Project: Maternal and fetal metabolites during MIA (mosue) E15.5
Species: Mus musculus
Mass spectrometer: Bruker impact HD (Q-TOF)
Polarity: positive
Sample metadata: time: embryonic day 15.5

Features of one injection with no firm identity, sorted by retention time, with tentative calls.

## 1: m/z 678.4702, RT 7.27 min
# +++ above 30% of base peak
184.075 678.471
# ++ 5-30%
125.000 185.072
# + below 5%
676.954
Ion C35H69NO9P+, likely [M+H]+ of C35H68NO9P; structure open. This scan alone may not settle the call. Confidence 0.77.
Assigned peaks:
  125.000 C2H6O4P+
  184.075 C12H10NO+
  678.471 precursor

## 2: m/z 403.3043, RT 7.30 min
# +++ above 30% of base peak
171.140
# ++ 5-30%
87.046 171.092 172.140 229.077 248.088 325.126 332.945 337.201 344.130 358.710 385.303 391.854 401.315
Ion formula probably C22H43O6+. This scan alone may not settle the call. Much of the strong signal is not assigned to this ion.

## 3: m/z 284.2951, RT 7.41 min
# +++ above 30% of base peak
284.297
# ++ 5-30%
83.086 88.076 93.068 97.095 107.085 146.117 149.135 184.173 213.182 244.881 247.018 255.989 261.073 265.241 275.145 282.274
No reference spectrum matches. No confident formula. Fragments with one fitting formula: 88.076 C4H10NO+, 83.086 C6H11+.

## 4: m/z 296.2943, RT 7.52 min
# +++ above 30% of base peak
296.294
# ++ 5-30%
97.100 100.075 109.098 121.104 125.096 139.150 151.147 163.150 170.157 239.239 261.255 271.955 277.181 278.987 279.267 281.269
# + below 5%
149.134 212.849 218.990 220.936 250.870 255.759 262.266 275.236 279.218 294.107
Ion C19H38NO+, likely [M+H]+ of C19H37NO; structure open.

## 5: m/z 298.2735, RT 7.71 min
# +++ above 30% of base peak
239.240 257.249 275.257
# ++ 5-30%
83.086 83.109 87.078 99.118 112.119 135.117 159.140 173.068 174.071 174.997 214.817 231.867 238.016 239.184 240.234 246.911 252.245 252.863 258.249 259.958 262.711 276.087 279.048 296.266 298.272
Ion formula C18H36NO2+; adduct and structure open.

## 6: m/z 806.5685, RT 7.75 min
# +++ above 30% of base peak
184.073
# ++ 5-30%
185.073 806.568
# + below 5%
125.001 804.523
Ion C46H81NO8P+, likely [M+H]+ of C46H80NO8P; structure open. Likely class: Glycerophospholipids. This scan alone may not settle the call. Confidence 0.88.
Assigned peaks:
  184.073 C5H15NO4P+
  806.568 precursor

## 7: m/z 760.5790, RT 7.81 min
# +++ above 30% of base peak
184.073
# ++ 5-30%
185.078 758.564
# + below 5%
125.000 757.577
Ion C42H83NO8P+, likely [M+H]+ of C42H82NO8P; structure open. Confidence 0.91.
Assigned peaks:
  125.000 C2H6O4P+
  184.073 C5H15NO4P+

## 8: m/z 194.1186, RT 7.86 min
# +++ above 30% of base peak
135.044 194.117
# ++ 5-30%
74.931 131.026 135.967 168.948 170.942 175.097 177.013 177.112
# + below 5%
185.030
Ion formula probably C11H16NO2+. This scan alone may not settle the call.

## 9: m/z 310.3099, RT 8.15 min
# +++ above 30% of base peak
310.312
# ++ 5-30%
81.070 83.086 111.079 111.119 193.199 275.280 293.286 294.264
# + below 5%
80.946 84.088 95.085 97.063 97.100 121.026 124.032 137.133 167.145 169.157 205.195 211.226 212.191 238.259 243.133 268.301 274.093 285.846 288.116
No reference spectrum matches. No confident formula. Fragments with one fitting formula: 97.100 C7H13+, 95.085 C7H11+, 83.086 C6H11+, 81.070 C6H9+.

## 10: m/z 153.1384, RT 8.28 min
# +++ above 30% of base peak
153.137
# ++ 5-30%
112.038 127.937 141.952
Ion formula probably C9H17N2+.

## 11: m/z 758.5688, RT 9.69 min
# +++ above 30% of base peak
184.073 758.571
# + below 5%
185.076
Tentatively the lipid PC 34:2 (C42H80NO8P, [M+H]+). Confidence 0.54.
Assigned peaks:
  184.073 C5H15NO4P+
  758.571 precursor

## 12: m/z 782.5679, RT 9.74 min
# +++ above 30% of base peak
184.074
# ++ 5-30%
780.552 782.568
Ion formula probably C44H81NO8P+. Confidence 0.70.

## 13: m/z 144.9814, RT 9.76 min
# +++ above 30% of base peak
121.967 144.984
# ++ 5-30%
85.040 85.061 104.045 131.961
Reads as inorganic or metal-containing ion. This scan alone may not settle the call. Confidence 0.69.

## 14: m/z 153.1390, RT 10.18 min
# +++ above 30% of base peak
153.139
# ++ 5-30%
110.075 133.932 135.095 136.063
Ion formula probably C9H17N2+.

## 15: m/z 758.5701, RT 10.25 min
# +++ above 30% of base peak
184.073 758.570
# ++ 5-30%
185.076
Tentatively the lipid PC 34:2 (C42H80NO8P, [M+H]+). Confidence 0.54.
Assigned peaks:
  184.073 C5H15NO4P+
  758.570 precursor
